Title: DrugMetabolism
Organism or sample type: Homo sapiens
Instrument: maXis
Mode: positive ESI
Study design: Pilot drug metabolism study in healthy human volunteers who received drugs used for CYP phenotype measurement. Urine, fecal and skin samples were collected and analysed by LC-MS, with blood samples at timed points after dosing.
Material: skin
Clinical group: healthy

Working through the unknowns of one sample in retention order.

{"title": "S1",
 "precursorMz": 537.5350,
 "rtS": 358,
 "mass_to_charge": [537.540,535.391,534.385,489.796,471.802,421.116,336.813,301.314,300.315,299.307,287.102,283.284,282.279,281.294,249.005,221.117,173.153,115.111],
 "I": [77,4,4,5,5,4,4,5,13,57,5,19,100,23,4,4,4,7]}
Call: Formula candidates: C34H69N2O2+ (score 0.39, explains 54%).

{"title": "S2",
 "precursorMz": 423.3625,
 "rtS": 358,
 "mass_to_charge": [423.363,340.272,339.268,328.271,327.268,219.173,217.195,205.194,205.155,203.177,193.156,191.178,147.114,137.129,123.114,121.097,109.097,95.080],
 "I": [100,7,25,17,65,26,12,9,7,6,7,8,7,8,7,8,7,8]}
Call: C30H47O+; most likely C30H46O as [M+H]+. No structure assigned. Estimated probability 0.84.
Peaks: 191.178 = C14H23+; 193.156 = C13H21O+; 203.177 = C15H23+; 205.194 = C15H25+; 217.195 = C16H25+; 219.173 = C15H23O+; 327.268 = C23H35O+ (C7H12 lost); 339.268 = C24H35O+ (C6H12 lost); 423.363 = precursor

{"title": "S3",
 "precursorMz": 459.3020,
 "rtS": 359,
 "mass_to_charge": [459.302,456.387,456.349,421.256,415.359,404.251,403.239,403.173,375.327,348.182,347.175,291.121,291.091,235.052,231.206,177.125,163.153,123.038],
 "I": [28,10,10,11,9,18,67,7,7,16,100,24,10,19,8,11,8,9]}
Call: C28H44O3P+; most likely C28H43O3P as [M+H]+. No structure assigned. Class: Benzene and substituted derivatives. A better scan would help confirm this. Estimated probability 0.89.
Peaks: 347.175 = C20H28O3P+; 403.239 = C24H36O3P+ (C4H8 lost); 459.302 = precursor
Possible structures for C28H43O3P [M+H]+ (probability): bis(2,4-ditert-butylphenyl) hydrogen phosphite, CC(C)(C)c1ccc(OP(O)Oc2ccc(C(C)(C)C)cc2C(C)(C)C)c(C(C)(C)C)c1 0.48; bis(2,6-ditert-butylphenyl) hydrogen phosphite, CC(C)(C)c1cccc(C(C)(C)C)c1OP(O)Oc1c(C(C)(C)C)cccc1C(C)(C)C 0.03; not listed 0.49

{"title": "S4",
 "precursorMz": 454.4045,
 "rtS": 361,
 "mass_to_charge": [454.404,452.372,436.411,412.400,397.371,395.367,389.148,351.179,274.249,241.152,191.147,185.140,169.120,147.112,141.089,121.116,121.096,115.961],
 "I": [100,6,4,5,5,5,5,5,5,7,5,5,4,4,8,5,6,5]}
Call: Tentative composition C31H52NO+. Another ion of the same compound would help confirm this.

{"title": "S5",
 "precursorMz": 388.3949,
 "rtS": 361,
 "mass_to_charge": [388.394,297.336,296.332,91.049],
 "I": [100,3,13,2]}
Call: Likely N-Benzyldimethylstearyl ammonium, CCCCCCCCCCCCCCCCCC[N+](C)(C)Cc1ccccc1 or a close isomer (C27H50N, [M]+). Class: Benzene and substituted derivatives. A better scan would help confirm this. Estimated probability 0.84.
Peaks: 296.332 = C20H42N+ (C7H8 lost); 388.394 = precursor
Possible structures for C27H50N [M]+ (probability): N-Benzyldimethylstearyl ammonium, CCCCCCCCCCCCCCCCCC[N+](C)(C)Cc1ccccc1 0.84; not listed 0.16

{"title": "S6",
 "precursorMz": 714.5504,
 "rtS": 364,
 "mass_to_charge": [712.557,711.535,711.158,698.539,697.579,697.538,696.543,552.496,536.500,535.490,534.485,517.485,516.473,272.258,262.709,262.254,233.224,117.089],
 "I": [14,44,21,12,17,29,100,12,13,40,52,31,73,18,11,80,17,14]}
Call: Tentatively the lipid HexCer 34:2;O3 (C40H75NO9, [M+H]+). Estimated probability 0.69.
Peaks: 117.089 = C6H13O2+; 233.224 = C17H29+; 262.254 = C18H32N+; 272.258 = C16H34NO2+; 516.473 = C34H62NO2+; 517.485 = C31H65O5+; 534.485 = C34H64NO3+; 535.490 = C38H63O+; 536.500 = C34H66NO3+; 552.496 = C34H66NO4+; 696.543 = C40H74NO8+ (H2O lost)

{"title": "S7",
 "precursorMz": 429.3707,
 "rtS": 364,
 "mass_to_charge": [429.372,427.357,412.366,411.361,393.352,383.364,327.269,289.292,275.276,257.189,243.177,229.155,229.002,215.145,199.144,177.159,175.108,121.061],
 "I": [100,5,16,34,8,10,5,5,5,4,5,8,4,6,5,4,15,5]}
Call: Tentative composition C29H49O2+.

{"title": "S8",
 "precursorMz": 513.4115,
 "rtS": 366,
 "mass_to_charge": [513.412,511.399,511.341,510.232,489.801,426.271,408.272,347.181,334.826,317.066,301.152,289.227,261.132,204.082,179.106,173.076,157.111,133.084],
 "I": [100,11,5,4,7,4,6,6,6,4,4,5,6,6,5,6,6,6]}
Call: The ion is C28H58NaO6+. Another ion of the same compound would help confirm this.

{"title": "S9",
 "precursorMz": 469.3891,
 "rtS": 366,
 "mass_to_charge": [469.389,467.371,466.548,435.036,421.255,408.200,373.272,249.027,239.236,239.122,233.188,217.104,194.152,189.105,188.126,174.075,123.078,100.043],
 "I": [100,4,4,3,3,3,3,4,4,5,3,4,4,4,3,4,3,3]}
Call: Tentative composition C26H54NaO5+. Another ion of the same compound would help confirm this.

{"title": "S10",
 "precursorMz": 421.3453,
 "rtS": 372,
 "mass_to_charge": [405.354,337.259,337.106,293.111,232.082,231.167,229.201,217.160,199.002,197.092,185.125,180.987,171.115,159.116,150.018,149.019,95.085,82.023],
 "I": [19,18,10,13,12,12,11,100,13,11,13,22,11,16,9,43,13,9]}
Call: Tentative composition C30H45O+. A better scan would help confirm this.

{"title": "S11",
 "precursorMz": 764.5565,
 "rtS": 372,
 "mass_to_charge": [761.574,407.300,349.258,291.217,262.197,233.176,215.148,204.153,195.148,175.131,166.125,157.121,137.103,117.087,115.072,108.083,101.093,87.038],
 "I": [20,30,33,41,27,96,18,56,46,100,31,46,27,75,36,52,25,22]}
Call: Probably HexCer 36:2;O3, C42H79NO9, as [M+Na]+. Another ion of the same compound would help confirm this. Estimated probability 0.72.
Peaks: 157.121 = C9H17O2+; 175.131 = C9H19O3+; 262.197 = C13H28NO4+; 291.217 = C15H31O5+; 349.258 = C18H37O6+; 407.300 = C21H43O7+

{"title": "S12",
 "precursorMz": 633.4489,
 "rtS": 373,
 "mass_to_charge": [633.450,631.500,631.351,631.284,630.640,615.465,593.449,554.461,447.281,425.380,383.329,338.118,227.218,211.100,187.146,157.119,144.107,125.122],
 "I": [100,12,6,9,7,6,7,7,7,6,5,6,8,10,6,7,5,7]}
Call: Tentative composition C39H62NaO5+. Another ion of the same compound would help confirm this.

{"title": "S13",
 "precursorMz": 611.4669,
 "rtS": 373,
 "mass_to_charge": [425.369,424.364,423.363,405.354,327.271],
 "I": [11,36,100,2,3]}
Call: C39H63O5+; most likely C39H62O5 as [M+H]+. No structure assigned. Class: Prenol lipids. Estimated probability 0.88.
Peaks: 423.363 = C30H47O+

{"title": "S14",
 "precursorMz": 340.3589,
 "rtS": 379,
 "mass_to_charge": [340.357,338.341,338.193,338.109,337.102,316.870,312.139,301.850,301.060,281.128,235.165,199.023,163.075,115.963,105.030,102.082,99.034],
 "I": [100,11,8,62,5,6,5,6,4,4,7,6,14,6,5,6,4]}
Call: Tentative composition C22H46NO+. A better scan would help confirm this.

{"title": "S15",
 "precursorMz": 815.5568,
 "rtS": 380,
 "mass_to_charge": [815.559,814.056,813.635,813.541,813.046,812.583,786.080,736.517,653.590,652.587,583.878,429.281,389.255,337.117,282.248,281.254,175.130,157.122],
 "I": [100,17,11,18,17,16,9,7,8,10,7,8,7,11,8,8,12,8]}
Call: Tentative composition C46H81NaO8P+. Another ion of the same compound would help confirm this.

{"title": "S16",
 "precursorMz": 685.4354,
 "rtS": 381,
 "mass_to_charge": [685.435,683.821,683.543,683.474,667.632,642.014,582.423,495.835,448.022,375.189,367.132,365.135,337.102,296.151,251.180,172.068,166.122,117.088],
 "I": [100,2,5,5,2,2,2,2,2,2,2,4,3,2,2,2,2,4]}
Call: The ion is C42H63NaO4P+. Another ion of the same compound would help confirm this.

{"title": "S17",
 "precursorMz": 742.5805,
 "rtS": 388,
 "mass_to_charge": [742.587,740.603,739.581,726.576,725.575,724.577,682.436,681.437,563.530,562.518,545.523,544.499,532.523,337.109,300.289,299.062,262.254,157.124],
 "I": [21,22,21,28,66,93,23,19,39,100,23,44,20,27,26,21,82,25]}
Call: C42H80NO9+; most likely C42H79NO9 as [M+H]+. No structure assigned.

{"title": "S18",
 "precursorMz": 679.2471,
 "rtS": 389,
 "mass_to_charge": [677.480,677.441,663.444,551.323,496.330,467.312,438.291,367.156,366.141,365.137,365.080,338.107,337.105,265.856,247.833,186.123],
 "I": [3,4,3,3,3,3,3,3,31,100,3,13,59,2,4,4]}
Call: Not annotated.

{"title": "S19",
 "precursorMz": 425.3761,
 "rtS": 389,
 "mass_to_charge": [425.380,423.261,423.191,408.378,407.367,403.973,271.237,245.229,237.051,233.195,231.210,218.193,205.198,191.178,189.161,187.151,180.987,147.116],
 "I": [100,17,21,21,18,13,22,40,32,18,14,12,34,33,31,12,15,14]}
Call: The ion is C30H49O+. A better scan would help confirm this. Much of the strong signal is not assigned to this ion.

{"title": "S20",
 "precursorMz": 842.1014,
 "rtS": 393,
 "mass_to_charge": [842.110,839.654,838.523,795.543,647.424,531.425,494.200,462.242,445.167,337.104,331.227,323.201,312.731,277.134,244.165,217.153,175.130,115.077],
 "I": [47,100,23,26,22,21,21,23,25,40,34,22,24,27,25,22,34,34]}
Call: By mass alone: 115.077 C6H11O2+.

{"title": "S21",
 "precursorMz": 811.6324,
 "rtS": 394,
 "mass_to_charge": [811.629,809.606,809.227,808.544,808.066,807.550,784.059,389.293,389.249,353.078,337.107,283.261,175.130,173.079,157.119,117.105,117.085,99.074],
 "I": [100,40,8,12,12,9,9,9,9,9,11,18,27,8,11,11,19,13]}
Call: Tentative composition C47H89NO7P+. What was isolated is the M+1 isotope of that ion.

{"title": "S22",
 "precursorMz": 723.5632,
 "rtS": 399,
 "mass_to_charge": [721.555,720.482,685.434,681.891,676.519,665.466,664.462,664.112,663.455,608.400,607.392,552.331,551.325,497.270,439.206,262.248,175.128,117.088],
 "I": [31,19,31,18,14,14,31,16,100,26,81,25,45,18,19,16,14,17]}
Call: No annotation.

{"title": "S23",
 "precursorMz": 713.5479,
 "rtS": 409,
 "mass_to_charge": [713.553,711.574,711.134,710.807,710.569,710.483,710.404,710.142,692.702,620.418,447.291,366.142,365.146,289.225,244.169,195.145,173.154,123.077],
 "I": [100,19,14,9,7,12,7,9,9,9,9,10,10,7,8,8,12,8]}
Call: Unassigned.

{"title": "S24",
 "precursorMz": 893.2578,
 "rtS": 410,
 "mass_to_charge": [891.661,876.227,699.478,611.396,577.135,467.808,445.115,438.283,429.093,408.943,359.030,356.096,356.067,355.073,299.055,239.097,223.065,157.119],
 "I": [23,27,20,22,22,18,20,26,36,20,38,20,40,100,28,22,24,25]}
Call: Likely siloxane background ion. A better scan would help confirm this. Estimated probability 0.93.

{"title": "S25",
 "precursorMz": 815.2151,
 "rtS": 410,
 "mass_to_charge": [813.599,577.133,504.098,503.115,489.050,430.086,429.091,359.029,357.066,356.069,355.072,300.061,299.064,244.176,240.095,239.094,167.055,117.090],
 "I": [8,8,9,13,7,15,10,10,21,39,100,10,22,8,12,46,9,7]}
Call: Likely siloxane background ion. A better scan would help confirm this. Estimated probability 0.93.
